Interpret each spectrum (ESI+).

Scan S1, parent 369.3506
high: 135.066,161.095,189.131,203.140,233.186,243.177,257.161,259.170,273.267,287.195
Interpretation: Ion formula C27H45+; adduct and structure open. A better scan would help confirm this. Some main peaks are unassigned, so the spectrum may be mixed. Retention time: 1719 s.

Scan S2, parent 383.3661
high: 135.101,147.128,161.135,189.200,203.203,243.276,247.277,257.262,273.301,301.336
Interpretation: Ion formula C28H47+; adduct and structure open. A better scan would help confirm this. Some main peaks are unassigned, so the spectrum may be mixed. Retention time: 1721 s.

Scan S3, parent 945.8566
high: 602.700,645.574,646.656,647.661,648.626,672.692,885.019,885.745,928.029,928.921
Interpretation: Best ion formula, uncertain: C59H113N2O6+. Another ion of the same compound would help confirm this. Retention time: 1717 s.

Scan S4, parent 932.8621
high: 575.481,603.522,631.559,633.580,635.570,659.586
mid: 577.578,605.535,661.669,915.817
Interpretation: Ion formula C59H114NO6+; adduct and structure open. Retention time: 1762 s.

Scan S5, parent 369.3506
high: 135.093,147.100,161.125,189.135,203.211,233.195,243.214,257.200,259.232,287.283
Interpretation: Best ion formula, uncertain: C27H45+. A better scan would help confirm this. Some main peaks are unassigned, so the spectrum may be mixed. Retention time: 1728 s.

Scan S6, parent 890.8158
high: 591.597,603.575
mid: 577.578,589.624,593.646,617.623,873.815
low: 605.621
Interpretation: Ion formula C56H108NO6+; adduct and structure open. A better scan would help confirm this. Retention time: 1700 s.

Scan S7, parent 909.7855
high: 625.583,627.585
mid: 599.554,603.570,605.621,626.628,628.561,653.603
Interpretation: Ion formula C57H106NaO6+; adduct and structure open. A better scan would help confirm this. Retention time: 1717 s.

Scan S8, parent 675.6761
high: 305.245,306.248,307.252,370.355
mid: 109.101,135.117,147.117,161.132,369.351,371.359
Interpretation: Small ions: 161.132 C12H17+, 147.117 C11H15+, 135.117 C10H15+, 109.101 C8H13+. No confident formula. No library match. Retention time: 1745 s.

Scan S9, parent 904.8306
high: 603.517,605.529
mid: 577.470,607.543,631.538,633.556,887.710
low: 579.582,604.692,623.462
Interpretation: Ion formula C57H110NO6+; adduct and structure open. A better scan would help confirm this. Some main peaks are unassigned, so the spectrum may be mixed. Retention time: 1735 s.

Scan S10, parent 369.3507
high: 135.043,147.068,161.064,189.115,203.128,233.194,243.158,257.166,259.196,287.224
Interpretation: Best ion formula, uncertain: C27H45+. A better scan would help confirm this. Some main peaks are unassigned, so the spectrum may be mixed. Retention time: 1702 s.

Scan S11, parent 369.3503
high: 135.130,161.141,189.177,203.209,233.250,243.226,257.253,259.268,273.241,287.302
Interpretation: Ion formula C27H45+; adduct and structure open. A better scan would help confirm this. Some main peaks are unassigned, so the spectrum may be mixed. Retention time: 1745 s.

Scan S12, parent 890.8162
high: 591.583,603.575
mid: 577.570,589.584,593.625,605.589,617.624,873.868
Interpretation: Best ion formula, uncertain: C56H108NO6+. A better scan would help confirm this. Retention time: 1709 s.

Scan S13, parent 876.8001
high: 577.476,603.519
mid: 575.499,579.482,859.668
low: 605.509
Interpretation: Ion formula C55H106NO6+; adduct and structure open. A better scan would help confirm this. Some main peaks are unassigned, so the spectrum may be mixed. Retention time: 1702 s.

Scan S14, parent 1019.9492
high: 369.352 [C27H45+],1019.951 [C72H123O2+ precursor]
mid: 95.085 [C7H11+],109.101 [C8H13+],123.117 [C9H15+],135.117 [C10H15+],147.117 [C11H15+],149.132 [C11H17+],161.133 [C12H17+],737.697 [C54H89+]
Interpretation: C72H123O2+; most likely C72H122O2 as [M+H]+. No structure assigned. A better scan would help confirm this. Confidence 0.71. Retention time: 1748 s.
Candidates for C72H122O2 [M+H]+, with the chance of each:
  CC(C)CCCC(C)C1CCC2C3CC=C4CC(CCCCCCCCC=CCCCCCCCC(=O)OC5CCC6(C)C(=CCC7C6CCC6(C)C(C(C)CCCC(C)C)CCC76)C5)CCC4(C)C3CCC12C 0.25
  other 0.75

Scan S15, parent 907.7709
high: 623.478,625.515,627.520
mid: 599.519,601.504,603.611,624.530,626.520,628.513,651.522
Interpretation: Best ion formula, uncertain: C57H104NaO6+. A better scan would help confirm this. Retention time: 1703 s.

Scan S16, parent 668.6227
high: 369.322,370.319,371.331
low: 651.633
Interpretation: Best ion formula, uncertain: C45H80NO2+. The selected precursor is its M+2 isotope peak. Retention time: 1713 s.

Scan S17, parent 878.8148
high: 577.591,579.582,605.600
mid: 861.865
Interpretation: Best ion formula, uncertain: C55H108NO6+. A better scan would help confirm this. Retention time: 1726 s.

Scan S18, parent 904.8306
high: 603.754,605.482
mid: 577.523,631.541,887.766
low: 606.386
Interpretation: Ion formula C57H110NO6+; adduct and structure open. A better scan would help confirm this. Some main peaks are unassigned, so the spectrum may be mixed. Retention time: 1716 s.

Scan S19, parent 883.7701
high: 599.599 [C38H79O4+],601.578 [C37H77O5+],627.592 [C39H79O5+]
mid: 577.577,579.588 [C42H75+],600.649,602.532,605.597,628.579
Interpretation: C55H104NaO6+; most likely C55H104O6 as [M+Na]+. No structure assigned. Class: Glycerolipids. A better scan would help confirm this. Confidence 0.92. Retention time: 1718 s.

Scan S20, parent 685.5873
high: 303.229 [C18H32NaO2+],685.589 [C46H78NaO2+ precursor]
mid: 317.245 [C19H34NaO2+],383.368 [C28H47+]
low: 135.117,147.117 [C11H15+],149.132,161.132
Interpretation: [M+Na]+ of C46H78O2; a weak lead is SE 28:1/18:2, CCCCCC=CCC=CCCCCCCCC(=O)OC1CCC2(C)C(=CCC3C2CCC2(C)C(C(C)CCC(C)C(C)C)CCC32)C1 or something close to it. Confidence 0.54. Retention time: 1729 s.
Candidates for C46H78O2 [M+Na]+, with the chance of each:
  SE 28:1/18:2, CCCCCC=CCC=CCCCCCCCC(=O)OC1CCC2(C)C(=CCC3C2CCC2(C)C(C(C)CCC(C)C(C)C)CCC32)C1 0.54
  CCCCCC=CCC=CCCCCCCCC(=O)OC1CCC2(C)C(=CCC3(C)C2CCC2(C)C(C(C)CCCC(C)C)CCC23)C1 0.08
  CCCCCC=CCC=CCCCCCCCC(=O)OC1CCC2(C)C(=CCC3C2CCC2(C)C(C(C)CCCCC(C)C)CCC32)C1 0.06
  other 0.32

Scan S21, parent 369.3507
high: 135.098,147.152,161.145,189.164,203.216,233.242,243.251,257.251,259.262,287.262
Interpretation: Best ion formula, uncertain: C27H45+. A better scan would help confirm this. Some main peaks are unassigned, so the spectrum may be mixed. Retention time: 1763 s.

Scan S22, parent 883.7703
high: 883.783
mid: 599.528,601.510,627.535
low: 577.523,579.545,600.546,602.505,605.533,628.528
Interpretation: Ion formula C55H104NaO6+; adduct and structure open. A better scan would help confirm this. Retention time: 1726 s.

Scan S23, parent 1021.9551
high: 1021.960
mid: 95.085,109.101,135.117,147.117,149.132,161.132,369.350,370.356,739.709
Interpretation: Best ion formula, uncertain: C72H123O2+. The selected precursor is its M+2 isotope peak. Confidence 0.54. Retention time: 1752 s.

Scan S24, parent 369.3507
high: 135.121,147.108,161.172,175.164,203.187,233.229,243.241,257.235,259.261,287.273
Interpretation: Best ion formula, uncertain: C27H45+. A better scan would help confirm this. Some main peaks are unassigned, so the spectrum may be mixed. Retention time: 1737 s.

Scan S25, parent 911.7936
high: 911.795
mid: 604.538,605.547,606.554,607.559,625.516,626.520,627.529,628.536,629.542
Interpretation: Best ion formula, uncertain: C57H106NaO6+. Retention time: 1723 s.

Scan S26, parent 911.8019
high: 911.804 [C57H108NaO6+ precursor]
mid: 605.550 [C39H73O4+],606.554,607.567 [C39H75O4+],627.533 [C39H72NaO4+],628.537,629.548
low: 608.570,630.551,655.564 [C41H76NaO4+]
Interpretation: C57H108NaO6+; most likely C57H108O6 as [M+Na]+. No structure assigned. Confidence 0.87. Retention time: 1756 s.

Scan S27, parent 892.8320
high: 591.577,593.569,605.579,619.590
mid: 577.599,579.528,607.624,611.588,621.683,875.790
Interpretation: Best ion formula, uncertain: C56H110NO6+. Retention time: 1741 s.

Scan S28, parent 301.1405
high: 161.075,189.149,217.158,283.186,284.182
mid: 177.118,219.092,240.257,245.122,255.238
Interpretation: Best ion formula, uncertain: C16H22NaO4+. Retention time: 1740 s.

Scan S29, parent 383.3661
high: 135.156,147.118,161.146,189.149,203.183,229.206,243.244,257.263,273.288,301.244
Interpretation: Ion formula C28H47+; adduct and structure open. A better scan would help confirm this. Some main peaks are unassigned, so the spectrum may be mixed. Retention time: 1731 s.

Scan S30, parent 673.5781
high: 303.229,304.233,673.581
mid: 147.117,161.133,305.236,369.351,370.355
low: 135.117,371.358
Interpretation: Best ion formula, uncertain: C45H76NaO2+. The selected precursor is its M+2 isotope peak. Retention time: 1711 s.

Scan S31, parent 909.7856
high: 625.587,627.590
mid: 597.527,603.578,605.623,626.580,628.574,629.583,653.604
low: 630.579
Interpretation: Ion formula C57H106NaO6+; adduct and structure open. A better scan would help confirm this. Retention time: 1726 s.

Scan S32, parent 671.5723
high: 303.229 [C18H32NaO2+],671.573 [C45H76NaO2+ precursor]
mid: 369.351 [C27H45+]
low: 135.117,147.117 [C11H15+],161.132 [C12H17+]
Interpretation: A weak lead: CE 18:2, C45H76O2, [M+Na]+. Confidence 0.58. Retention time: 1728 s.

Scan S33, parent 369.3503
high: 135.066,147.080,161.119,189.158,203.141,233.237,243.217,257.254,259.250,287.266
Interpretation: Best ion formula, uncertain: C27H45+. A better scan would help confirm this. Some main peaks are unassigned, so the spectrum may be mixed. Retention time: 1710 s.

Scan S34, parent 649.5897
high: 649.591 [C45H77O2+ precursor]
mid: 95.085 [C7H11+],109.101 [C8H13+],319.263 [C21H35O2+],321.279 [C21H37O2+],333.279 [C22H37O2+],347.294 [C23H39O2+],361.310 [C24H41O2+],373.310 [C25H41O2+],387.326 [C26H43O2+]
Interpretation: A weak lead: CE 18:2, C45H76O2, [M+H]+. Confidence 0.51. Retention time: 1708 s.

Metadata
Sample origin: Homo sapiens
Mass spectrometer: LTQ Velos ETD
Sample: method: LC-MS/MS lipidomics positive mode; clinical group: undiagnosed disease network participant (proband or relative); material: blood plasma
Project: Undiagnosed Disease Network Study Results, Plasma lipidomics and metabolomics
